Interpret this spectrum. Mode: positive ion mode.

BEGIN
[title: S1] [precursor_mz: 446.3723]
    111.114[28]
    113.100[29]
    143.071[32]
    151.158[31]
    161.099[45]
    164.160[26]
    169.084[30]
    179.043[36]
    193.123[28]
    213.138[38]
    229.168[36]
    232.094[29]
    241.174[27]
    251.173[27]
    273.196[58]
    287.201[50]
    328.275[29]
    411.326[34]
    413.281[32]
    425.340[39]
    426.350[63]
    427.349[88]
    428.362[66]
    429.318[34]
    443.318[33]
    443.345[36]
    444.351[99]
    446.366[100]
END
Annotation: Best ion formula, uncertain: C29H49O3+. What was isolated is the M+1 isotope of that ion. Retention 7.9 min.

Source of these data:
Source: Homo sapiens
Acquired on: maXis
Treatment: decomposition of donor body outdoors
Method: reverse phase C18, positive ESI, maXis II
Material: skin swab
Clinical group: deceased
Extract: 80% methanol
Title: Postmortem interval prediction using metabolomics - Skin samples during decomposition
